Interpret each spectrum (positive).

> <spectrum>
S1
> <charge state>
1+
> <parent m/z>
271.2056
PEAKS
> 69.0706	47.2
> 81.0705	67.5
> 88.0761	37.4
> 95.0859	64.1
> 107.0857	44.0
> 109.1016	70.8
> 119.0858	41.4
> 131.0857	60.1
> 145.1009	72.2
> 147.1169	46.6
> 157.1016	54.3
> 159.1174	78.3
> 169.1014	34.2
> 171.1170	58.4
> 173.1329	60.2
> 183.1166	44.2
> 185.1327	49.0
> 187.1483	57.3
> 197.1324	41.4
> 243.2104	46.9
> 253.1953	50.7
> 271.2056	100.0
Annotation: Neutral losses: H2O to 253.1953, CO to 243.2104. By mass alone: 173.1329 C13H17+, 171.1170 C13H15+, 169.1014 C13H13+, 159.1174 C12H15+, 157.1016 C12H13+, 147.1169 C11H15+, 145.1009 C11H13+, 131.0857 C10H11+, 119.0858 C9H11+, 109.1016 C8H13+, 107.0857 C8H11+, 95.0859 C7H11+. No confident formula. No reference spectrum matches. Retention 8.2 min.

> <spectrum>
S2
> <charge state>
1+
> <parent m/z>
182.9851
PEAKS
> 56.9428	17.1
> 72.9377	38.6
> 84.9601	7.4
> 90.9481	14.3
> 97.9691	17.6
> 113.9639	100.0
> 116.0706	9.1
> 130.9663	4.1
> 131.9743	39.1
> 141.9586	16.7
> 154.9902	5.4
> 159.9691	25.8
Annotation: Reads as inorganic or metal-containing ion. (p = 0.80). Retention 8.0 min.

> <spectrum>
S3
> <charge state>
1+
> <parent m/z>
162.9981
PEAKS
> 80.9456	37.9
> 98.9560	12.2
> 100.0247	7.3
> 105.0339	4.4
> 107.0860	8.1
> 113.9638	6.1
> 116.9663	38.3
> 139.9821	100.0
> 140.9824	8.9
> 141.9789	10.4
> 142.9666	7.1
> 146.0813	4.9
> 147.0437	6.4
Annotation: Reads as inorganic or metal-containing ion. (p = 0.80). Retention 8.2 min.

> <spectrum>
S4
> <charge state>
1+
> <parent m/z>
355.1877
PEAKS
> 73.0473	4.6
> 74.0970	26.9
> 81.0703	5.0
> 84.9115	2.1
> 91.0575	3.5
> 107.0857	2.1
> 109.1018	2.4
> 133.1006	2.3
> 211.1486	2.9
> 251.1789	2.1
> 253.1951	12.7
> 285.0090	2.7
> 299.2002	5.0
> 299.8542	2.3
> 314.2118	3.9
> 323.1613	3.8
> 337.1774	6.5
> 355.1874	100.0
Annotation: Ion C20H28NaO4+, likely [M+Na]+ of C20H28O4; structure open. Retention 8.1 min.

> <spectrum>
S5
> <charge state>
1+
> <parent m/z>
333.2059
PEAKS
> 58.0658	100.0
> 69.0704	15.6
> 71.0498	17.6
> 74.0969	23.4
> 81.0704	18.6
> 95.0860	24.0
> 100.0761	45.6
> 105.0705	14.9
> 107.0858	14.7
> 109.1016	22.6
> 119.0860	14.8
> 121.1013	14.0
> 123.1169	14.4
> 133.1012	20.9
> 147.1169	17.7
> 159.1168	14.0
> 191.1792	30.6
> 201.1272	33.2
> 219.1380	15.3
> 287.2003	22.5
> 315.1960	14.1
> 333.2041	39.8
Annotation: Composition C20H29O4+; not identified further. (p = 1.00). Retention 8.2 min.
Fragment ions: m/z 69.0704 C5H9+ | m/z 71.0498 C4H7O+ | m/z 81.0704 C6H9+ | m/z 95.0860 C7H11+ | m/z 105.0705 C8H9+ | m/z 107.0858 C8H11+ | m/z 109.1016 C8H13+ | m/z 119.0860 C9H11+ | m/z 123.1169 C9H15+ | m/z 147.1169 C11H15+ | m/z 159.1168 C12H15+ | m/z 191.1792 C14H23+ | m/z 201.1272 C14H17O+ | m/z 219.1380 C14H19O2+ | m/z 287.2003 C19H27O2+ (CH2O2 lost) | m/z 315.1960 C20H27O3+ (H2O lost) | m/z 333.2041 C20H29O4+ (precursor)

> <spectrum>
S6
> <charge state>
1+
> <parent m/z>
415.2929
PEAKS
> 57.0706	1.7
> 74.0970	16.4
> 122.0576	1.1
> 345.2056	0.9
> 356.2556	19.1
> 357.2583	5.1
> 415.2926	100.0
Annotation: Tentative composition C23H40N2NaO3+. Another ion of the same compound would help confirm this. (p = 0.76). Retention 8.2 min.
Fragment ions: m/z 57.0706 C4H9+ | m/z 74.0970 C4H12N+ | m/z 122.0576 C5H9NNaO+ | m/z 356.2556 C21H35NNaO2+ (C2H5NO lost) | m/z 415.2926 C23H40N2NaO3+ (precursor)

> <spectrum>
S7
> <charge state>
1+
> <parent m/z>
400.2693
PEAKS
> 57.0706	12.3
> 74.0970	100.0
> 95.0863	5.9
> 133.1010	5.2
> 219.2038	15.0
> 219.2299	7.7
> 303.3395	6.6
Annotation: Tentative composition C21H38NO6+. (p = 0.51). Retention 8.0 min.
Fragment ions: m/z 57.0706 C4H9+ | m/z 74.0970 C4H12N+ | m/z 95.0863 C7H11+
Possible structures for C21H37NO6 [M+H]+ (probability): CCCCNC(=O)C=C(C)C(O)C1OCC(CC=CC(C)C(C)O)C(O)C1O: 0.12 | other: 0.88

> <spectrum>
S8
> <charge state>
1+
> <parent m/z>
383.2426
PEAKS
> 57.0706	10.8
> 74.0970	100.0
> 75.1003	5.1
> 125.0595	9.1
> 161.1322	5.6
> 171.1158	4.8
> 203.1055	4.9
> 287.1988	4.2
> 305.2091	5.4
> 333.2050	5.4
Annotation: Composition C21H35O6+; not identified further. This scan alone may not settle the call. Some main peaks are unassigned, so the spectrum may be mixed. Retention 8.0 min.

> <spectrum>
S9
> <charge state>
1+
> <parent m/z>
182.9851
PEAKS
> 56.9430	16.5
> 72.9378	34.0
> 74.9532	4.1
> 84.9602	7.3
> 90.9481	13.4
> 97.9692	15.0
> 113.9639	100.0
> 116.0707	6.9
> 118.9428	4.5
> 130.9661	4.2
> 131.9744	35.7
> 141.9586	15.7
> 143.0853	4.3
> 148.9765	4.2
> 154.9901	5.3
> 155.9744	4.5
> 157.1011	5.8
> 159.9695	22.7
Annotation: Reads as inorganic or metal-containing ion. (p = 0.80). Retention 8.2 min.

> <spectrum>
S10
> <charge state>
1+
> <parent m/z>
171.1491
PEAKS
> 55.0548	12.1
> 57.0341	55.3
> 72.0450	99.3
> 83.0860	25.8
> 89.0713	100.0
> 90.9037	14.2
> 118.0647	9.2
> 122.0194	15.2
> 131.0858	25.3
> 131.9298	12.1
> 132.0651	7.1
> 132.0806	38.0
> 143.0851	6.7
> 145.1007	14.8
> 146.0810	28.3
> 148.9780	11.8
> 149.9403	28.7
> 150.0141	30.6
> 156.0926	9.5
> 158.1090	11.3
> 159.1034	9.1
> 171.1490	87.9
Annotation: Ion C9H19N2O+, likely [M+H]+ of C9H18N2O; structure open. (p = 0.89). Retention 8.2 min.
Fragment ions: m/z 55.0548 C4H7+ | m/z 57.0341 C3H5O+ | m/z 72.0450 C3H6NO+ (C6H13N lost) | m/z 83.0860 C6H11+ (C3H8N2O lost) | m/z 89.0713 C3H9N2O+ (C6H10 lost) | m/z 171.1490 C9H19N2O+ (precursor)

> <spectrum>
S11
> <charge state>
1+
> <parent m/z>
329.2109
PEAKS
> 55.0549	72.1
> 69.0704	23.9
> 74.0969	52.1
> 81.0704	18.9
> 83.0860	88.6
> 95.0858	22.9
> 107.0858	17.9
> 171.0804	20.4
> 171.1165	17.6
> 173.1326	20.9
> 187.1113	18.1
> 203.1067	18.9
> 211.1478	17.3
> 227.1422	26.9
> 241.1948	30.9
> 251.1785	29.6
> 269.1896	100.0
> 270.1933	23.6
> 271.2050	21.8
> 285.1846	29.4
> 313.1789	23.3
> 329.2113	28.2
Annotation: Ion C21H29O3+, likely [M+H]+ of C21H28O3; structure open. (p = 0.72). Retention 8.0 min.
Fragment ions: m/z 55.0549 C4H7+ | m/z 69.0704 C5H9+ | m/z 81.0704 C6H9+ | m/z 83.0860 C6H11+ | m/z 95.0858 C7H11+ | m/z 107.0858 C8H11+ | m/z 171.0804 C12H11O+ | m/z 171.1165 C13H15+ | m/z 173.1326 C13H17+ | m/z 187.1113 C13H15O+ | m/z 203.1067 C13H15O2+ | m/z 211.1478 C16H19+ | m/z 241.1948 C18H25+ (C3H4O3 lost) | m/z 269.1896 C19H25O+ (C2H4O2 lost) | m/z 271.2050 C19H27O+ (C2H2O2 lost) | m/z 285.1846 C19H25O2+ (C2H4O lost) | m/z 329.2113 C21H29O3+ (precursor)
Possible structures for C21H28O3 [M+H]+ (probability): CC1OC2OC(=O)C(C)c3c(C4(C)CCCC(C)(C)C4)ccc1c32: 0.12 | COC(=O)C12CCCC(C)(C)C1CC(=O)c1cc(C(C)C)ccc12 (in silico): 0.09 | methyl 7-oxodehydroabietate, COC(=O)C1(C)CCCC2(C)c3ccc(C(C)C)cc3C(=O)CC12: 0.06 | COC(=O)C1(C)CCCC2(C)c3cc(O)c(C(C)C)cc3C=CC12: 0.06 | COC(=O)C1(C)CCCC2(C)C3=CCC4CC3(C=C4C=O)CCC12: 0.05 | other: 0.62

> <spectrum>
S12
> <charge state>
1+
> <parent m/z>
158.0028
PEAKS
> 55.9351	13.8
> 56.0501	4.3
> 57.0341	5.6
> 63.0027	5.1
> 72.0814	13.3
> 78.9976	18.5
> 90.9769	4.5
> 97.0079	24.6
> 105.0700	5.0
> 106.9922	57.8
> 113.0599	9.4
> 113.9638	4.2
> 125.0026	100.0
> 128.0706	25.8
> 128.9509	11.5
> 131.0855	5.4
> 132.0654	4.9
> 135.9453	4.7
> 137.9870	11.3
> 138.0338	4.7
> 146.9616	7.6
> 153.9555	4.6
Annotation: No confident formula. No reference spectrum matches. Retention 8.1 min.

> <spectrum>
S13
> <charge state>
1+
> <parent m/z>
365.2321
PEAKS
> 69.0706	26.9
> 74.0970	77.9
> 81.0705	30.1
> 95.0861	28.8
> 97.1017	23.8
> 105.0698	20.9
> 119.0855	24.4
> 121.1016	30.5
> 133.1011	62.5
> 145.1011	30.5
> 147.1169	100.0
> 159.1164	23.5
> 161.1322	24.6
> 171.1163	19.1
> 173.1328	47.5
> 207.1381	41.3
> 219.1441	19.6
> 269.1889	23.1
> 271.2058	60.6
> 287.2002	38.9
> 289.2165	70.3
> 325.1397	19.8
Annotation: Ion C21H33O5+, likely [M+H]+ of C21H32O5; structure open. (p = 0.88). Retention 8.2 min.
Fragment ions: m/z 69.0706 C5H9+ | m/z 81.0705 C6H9+ | m/z 95.0861 C7H11+ | m/z 97.1017 C7H13+ | m/z 105.0698 C8H9+ | m/z 119.0855 C9H11+ | m/z 145.1011 C11H13+ | m/z 147.1169 C11H15+ | m/z 159.1164 C12H15+ | m/z 161.1322 C12H17+ | m/z 171.1163 C13H15+ | m/z 173.1328 C13H17+ | m/z 207.1381 C13H19O2+ | m/z 271.2058 C19H27O+ (C2H6O4 lost) | m/z 287.2002 C19H27O2+ (C2H6O3 lost) | m/z 289.2165 C19H29O2+ (C2H4O3 lost)

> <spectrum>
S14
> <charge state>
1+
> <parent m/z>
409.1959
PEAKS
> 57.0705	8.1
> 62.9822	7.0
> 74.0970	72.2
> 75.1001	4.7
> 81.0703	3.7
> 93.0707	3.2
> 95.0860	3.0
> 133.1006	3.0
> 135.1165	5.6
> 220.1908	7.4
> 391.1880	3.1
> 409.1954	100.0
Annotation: By mass alone: 81.0703 C6H9+, 74.0970 C4H12N+. Formula candidates: C20H29N2O7+ 0.23. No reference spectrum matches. Retention 8.1 min.

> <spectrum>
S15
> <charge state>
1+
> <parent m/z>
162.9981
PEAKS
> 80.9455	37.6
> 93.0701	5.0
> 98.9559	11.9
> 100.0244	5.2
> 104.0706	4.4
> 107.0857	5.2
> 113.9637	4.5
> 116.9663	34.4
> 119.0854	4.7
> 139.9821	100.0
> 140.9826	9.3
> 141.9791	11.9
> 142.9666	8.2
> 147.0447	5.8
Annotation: Reads as inorganic or metal-containing ion. (p = 0.80). Retention 8.1 min.

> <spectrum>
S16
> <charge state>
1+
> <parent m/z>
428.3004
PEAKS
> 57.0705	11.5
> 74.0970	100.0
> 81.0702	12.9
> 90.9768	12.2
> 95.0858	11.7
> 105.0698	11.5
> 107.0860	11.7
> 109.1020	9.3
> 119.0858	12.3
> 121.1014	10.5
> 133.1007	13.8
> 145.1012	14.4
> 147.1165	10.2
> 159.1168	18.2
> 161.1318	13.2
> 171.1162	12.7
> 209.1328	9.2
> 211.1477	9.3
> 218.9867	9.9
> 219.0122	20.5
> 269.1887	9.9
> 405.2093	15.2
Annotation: Tentative composition C23H42NO6+. (p = 0.83). Retention 8.0 min.
Fragment ions: m/z 57.0705 C4H9+ | m/z 74.0970 C4H12N+ | m/z 81.0702 C6H9+ | m/z 95.0858 C7H11+ | m/z 105.0698 C8H9+ | m/z 107.0860 C8H11+ | m/z 109.1020 C8H13+ | m/z 119.0858 C9H11+ | m/z 145.1012 C11H13+ | m/z 147.1165 C11H15+ | m/z 159.1168 C12H15+ | m/z 161.1318 C12H17+ | m/z 171.1162 C13H15+ | m/z 209.1328 C16H17+ | m/z 211.1477 C16H19+

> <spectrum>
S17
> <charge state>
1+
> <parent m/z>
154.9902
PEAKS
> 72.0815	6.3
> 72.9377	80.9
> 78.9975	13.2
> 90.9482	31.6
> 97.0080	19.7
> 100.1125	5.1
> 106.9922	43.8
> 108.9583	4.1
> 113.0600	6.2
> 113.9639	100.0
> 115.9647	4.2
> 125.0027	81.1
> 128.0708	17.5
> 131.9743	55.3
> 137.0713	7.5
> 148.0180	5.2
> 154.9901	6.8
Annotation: Probably not a sample metabolite as such: iron adduct ion, FeC4H7N2O+. (p = 0.90). Retention 8.0 min.

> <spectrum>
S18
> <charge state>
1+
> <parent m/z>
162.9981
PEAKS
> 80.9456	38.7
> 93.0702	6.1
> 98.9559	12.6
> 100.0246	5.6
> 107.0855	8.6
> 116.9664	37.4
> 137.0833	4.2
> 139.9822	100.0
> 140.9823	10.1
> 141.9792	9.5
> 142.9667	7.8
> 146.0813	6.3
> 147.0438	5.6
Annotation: Reads as inorganic or metal-containing ion. (p = 0.80). Retention 8.0 min.

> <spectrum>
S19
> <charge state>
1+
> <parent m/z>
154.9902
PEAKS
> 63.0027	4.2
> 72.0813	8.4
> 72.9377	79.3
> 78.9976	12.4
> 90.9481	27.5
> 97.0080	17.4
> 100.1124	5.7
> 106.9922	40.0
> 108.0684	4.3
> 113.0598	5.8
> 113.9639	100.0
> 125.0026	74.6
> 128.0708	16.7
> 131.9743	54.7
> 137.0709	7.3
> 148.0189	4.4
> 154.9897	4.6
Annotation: Probably not a sample metabolite as such: iron adduct ion, FeC4H7N2O+. (p = 0.90). Retention 8.1 min.

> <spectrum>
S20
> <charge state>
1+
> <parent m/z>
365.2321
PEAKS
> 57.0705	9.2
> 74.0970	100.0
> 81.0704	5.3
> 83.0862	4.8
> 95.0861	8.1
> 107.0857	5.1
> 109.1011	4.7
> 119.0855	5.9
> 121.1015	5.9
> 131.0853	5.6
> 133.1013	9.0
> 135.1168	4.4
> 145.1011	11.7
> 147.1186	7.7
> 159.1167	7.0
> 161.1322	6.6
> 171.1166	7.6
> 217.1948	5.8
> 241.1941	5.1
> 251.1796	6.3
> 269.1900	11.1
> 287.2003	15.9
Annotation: Ion C21H33O5+, likely [M+H]+ of C21H32O5; structure open. Some main peaks are unassigned, so the spectrum may be mixed. Retention 8.0 min.

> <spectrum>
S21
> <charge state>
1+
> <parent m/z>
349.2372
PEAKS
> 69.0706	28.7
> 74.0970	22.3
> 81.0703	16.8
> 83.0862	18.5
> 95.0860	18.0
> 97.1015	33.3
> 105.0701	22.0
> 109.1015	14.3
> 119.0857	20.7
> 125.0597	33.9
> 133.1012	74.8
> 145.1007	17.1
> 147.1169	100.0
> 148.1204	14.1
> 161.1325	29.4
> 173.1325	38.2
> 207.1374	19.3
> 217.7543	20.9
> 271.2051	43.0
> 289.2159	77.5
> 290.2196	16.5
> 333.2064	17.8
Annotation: Ion C21H33O4+, likely [M+H]+ of C21H32O4; structure open. (p = 0.85). Retention 8.2 min.
Fragment ions: m/z 69.0706 C5H9+ | m/z 81.0703 C6H9+ | m/z 83.0862 C6H11+ | m/z 95.0860 C7H11+ | m/z 97.1015 C7H13+ | m/z 105.0701 C8H9+ | m/z 109.1015 C8H13+ | m/z 119.0857 C9H11+ | m/z 125.0597 C7H9O2+ | m/z 145.1007 C11H13+ | m/z 147.1169 C11H15+ | m/z 161.1325 C12H17+ | m/z 173.1325 C13H17+ | m/z 207.1374 C13H19O2+ | m/z 271.2051 C19H27O+ (C2H6O3 lost) | m/z 289.2159 C19H29O2+ (C2H4O2 lost) | m/z 333.2064 C20H29O4+ (CH4 lost)

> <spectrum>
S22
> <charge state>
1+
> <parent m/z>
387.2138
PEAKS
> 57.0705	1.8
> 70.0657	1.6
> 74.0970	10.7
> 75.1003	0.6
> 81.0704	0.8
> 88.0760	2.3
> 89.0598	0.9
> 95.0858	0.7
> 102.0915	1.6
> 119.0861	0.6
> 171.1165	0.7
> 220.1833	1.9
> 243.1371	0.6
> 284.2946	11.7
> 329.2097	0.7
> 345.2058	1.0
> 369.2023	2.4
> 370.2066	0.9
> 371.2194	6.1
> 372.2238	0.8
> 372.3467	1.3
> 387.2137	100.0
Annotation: By mass alone: 102.0915 C5H12NO+, 95.0858 C7H11+, 89.0598 C4H9O2+, 88.0760 C4H10NO+, 81.0704 C6H9+. No confident formula. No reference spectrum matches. Retention 8.2 min.

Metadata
Source given for the study: environmental samples
Acquired on: Q Exactive HF
Preparation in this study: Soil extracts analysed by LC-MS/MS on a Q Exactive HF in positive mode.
Method: positive mode LC-MS/MS, Q Exactive HF
Material: forest soil
Setting: forest
Dataset: Tuebingen Forest Soil Meta-Metabolome
